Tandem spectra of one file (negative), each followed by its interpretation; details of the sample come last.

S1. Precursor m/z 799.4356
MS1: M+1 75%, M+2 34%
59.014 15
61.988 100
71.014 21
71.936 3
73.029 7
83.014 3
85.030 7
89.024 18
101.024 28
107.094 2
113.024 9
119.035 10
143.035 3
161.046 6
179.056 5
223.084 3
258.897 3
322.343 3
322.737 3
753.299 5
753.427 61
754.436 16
Losses from the precursor: CH2O2 to 753.427. Eluted at 12.0 min. CE 30.

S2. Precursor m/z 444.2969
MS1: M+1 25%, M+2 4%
128.035 100 C5H6NO3-
315.256 3
444.296 5 C23H42NO7- precursor
Tentative composition C23H42NO7-. Class: Carboxylic acids and derivatives. (p = 0.78). Eluted at 11.9 min. CE 30.

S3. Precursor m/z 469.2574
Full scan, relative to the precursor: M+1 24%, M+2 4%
68.039 3
78.959 88 O3P-
96.960 8
96.970 7 H2O4P-
152.996 15 C3H6O5P-
171.006 15 C3H8O6P-
359.200 2
377.210 41 C18H34O6P- (C3H8O3 lost)
378.214 3
469.258 100 C21H42O9P- precursor
A weak lead: LPG 15:0, C21H43O9P, [M-H]-. (p = 0.65). Eluted at 11.5 min. CE 30.

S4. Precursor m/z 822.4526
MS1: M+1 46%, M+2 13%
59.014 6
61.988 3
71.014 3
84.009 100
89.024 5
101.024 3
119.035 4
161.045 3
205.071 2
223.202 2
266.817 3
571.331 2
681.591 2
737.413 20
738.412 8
Unknown. Eluted at 11.9 min. CE 30.

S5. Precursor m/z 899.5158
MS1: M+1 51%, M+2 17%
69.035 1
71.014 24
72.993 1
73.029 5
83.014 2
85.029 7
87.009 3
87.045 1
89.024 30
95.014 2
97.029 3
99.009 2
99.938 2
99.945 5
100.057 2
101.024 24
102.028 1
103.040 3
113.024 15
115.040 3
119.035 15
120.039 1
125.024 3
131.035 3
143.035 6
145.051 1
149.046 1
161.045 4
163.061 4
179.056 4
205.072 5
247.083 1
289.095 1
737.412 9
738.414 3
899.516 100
No confident match or formula. Eluted at 11.7 min. CE 30.

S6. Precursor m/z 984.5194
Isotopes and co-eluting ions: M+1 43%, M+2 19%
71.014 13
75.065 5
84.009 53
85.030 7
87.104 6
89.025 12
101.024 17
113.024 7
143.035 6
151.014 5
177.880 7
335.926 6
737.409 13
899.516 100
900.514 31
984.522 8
No confident match or formula. Eluted at 11.7 min. CE 30.

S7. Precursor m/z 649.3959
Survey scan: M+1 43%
57.034 2 C3H5O-
59.014 1 C2H3O2-
68.016 1
68.020 1
71.014 2 C3H3O2-
72.993 1 C2HO3-
75.009 12 C2H3O3-
85.030 13 C4H5O2-
87.009 1 C3H3O3-
95.014 1 C5H3O2-
99.009 1 C4H3O3-
113.024 11 C5H5O3-
116.012 1
157.014 2 C6H5O5-
175.025 1 C6H7O6-
649.396 100 C36H57O10- precursor
Likely formula C36H58O10 ([M-H]-, ion C36H57O10-). Class: Prenol lipids. (p = 0.87). Eluted at 11.6 min. CE 30.
Possible structures for C36H58O10 [M-H]- (probability): soyasapogenol A 3-O-beta-glucuronide, CC1(C)CC2C3=CCC4C5(C)CCC(OC6OC(C(=O)O)C(O)C(O)C6O)C(C)(CO)C5CCC4(C)C3(C)CCC2(C)C(O)C1O (24%); CC1(C)CCC2(CO)C(O)CC3(C)C(=CCC4C5(C)CCC(OC6OC(C(=O)O)C(O)C(O)C6O)C(C)(CO)C5CCC43C)C2C1 (5%); not listed (71%)

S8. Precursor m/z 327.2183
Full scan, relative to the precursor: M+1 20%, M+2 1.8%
63.923 2
87.045 5 C4H7O2-
102.949 4
109.928 2
146.939 8
157.025 2
171.103 6 C9H15O3- (C9H16O2 lost)
190.928 6
195.139 3 C12H19O2- (C6H12O3 lost)
197.119 3 C11H17O3- (C7H14O2 lost)
201.113 3 C10H17O4- (C8H14O lost)
211.134 2 C12H19O3- (C6H12O2 lost)
221.040 2
221.155 4 C14H21O2- (C4H10O3 lost)
239.165 46 C14H23O3- (C4H8O2 lost)
291.197 8 C18H27O3- (2 H2O lost)
309.207 5 C18H29O4- (H2O lost)
327.218 100 C18H31O5- precursor
A weak lead: FA 18:2;O3, C18H32O5, [M-H]-. (p = 0.58). Eluted at 11.5 min. CE 30.

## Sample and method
Acquired on: Thermo Scientific Q Exactive Plus
